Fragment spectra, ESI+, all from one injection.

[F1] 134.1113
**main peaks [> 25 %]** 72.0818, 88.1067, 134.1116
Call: Unknown. Eluted at 1238 s.

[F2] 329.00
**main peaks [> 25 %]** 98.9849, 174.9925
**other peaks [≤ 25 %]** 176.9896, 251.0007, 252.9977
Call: Not annotated. Eluted at 1252 s.

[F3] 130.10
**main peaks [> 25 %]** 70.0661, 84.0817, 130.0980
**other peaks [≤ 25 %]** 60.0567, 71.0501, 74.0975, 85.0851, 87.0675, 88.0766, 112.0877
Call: Fragments with one fitting formula: 88.0766 C4H10NO+, 84.0817 C5H10N+, 71.0501 C4H7O+, 70.0661 C4H8N+. Often a marker: 84.0817 (lysine or pipecolate immonium), 70.0661 (proline immonium); isomers are possible. Eluted at 1259 s.

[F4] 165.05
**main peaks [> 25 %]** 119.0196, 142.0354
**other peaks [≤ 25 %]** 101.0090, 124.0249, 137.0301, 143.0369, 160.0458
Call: Reads as magnesium adduct ion (MgC6H9N2O2+). Eluted at 1294 s.

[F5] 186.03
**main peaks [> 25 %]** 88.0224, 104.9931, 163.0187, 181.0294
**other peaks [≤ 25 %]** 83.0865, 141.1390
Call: No annotation. Eluted at 1316 s.

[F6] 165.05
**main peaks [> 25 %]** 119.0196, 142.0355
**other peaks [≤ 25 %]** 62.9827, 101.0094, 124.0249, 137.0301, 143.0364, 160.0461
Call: Reads as magnesium adduct ion (MgC6H9N2O2+). Eluted at 1318 s.

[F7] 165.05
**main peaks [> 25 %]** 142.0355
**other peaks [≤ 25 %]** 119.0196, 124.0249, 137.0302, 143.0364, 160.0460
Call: Reads as magnesium adduct ion (MgC6H9N2O2+). Eluted at 1382 s.

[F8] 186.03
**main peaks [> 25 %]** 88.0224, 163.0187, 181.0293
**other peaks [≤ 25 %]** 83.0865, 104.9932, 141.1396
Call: Unknown. Eluted at 1391 s.

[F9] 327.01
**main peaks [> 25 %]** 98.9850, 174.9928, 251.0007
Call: No annotation. Eluted at 1426 s.

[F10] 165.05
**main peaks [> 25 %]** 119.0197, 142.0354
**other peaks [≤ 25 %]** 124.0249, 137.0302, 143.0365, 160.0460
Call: Reads as magnesium adduct ion (MgC6H9N2O2+). Eluted at 1426 s.

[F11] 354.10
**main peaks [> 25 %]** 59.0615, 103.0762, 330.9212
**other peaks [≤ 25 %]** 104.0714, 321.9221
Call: Fragments with one fitting formula: 104.0714 C4H10NO2+, 103.0762 C5H11O2+. Eluted at 1446 s.

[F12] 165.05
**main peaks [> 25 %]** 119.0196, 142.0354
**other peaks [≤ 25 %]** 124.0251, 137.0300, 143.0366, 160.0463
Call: Reads as magnesium adduct ion (MgC6H9N2O2+). Eluted at 1459 s.

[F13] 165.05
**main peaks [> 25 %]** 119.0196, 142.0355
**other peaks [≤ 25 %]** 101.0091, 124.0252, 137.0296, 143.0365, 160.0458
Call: Reads as magnesium adduct ion (MgC6H9N2O2+). Eluted at 1511 s.

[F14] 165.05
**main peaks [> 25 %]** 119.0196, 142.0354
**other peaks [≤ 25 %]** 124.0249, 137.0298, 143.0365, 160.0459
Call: Reads as magnesium adduct ion (MgC6H9N2O2+). Eluted at 1587 s.

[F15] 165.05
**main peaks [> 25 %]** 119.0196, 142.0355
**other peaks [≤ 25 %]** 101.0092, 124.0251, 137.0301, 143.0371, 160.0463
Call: Reads as magnesium adduct ion (MgC6H9N2O2+). Eluted at 1634 s.

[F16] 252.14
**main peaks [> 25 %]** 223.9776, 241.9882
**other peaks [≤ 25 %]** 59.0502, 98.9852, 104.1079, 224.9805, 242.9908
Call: Fragments with one fitting formula: 104.1079 C5H14NO+, 59.0502 C3H7O+. Eluted at 1649 s.

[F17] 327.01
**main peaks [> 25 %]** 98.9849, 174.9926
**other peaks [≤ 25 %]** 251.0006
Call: Unknown. Eluted at 1663 s.

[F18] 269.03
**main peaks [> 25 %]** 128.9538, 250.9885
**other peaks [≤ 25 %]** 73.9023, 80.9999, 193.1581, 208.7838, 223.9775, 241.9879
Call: Reads as inorganic or metal-containing ion. Eluted at 1682 s.

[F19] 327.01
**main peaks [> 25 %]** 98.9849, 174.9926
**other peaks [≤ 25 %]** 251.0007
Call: Unknown. Eluted at 1738 s.

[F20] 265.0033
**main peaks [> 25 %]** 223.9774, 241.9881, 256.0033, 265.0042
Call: Reads as iron adduct ion (FeC10H11NO4+). Eluted at 1790 s.

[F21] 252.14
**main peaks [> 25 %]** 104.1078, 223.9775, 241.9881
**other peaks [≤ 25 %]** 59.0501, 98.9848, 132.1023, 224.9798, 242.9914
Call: Fragments with one fitting formula: 104.1078 C5H14NO+, 59.0501 C3H7O+. Often a marker: 104.1078 (choline); isomers are possible. Eluted at 1911 s.

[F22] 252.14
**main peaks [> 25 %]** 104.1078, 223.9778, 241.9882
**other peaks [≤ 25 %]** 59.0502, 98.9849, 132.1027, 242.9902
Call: Fragments with one fitting formula: 132.1027 C6H14NO2+, 104.1078 C5H14NO+, 59.0502 C3H7O+. Often a marker: 104.1078 (choline); isomers are possible. Eluted at 1956 s.

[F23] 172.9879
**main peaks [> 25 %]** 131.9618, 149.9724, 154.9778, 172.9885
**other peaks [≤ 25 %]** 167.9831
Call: Reads as inorganic or metal-containing ion. Eluted at 2256 s.

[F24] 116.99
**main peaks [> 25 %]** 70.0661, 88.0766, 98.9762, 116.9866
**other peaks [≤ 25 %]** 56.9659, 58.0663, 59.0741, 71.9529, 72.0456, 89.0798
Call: Unassigned. Eluted at 2279 s.

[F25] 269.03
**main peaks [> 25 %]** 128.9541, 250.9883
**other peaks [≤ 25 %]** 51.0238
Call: Reads as inorganic or metal-containing ion. This scan alone may not settle the call. Eluted at 2281 s.

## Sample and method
Organism or sample type: Avena barbata
Mass spectrometer: Q Exactive
Preparation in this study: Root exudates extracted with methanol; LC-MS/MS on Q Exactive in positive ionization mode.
This injection: method: positive mode, MS/MS, Q Exactive; extract: methanol; material: root exudate; time: 3 weeks; setting: hydroponic culture
Project: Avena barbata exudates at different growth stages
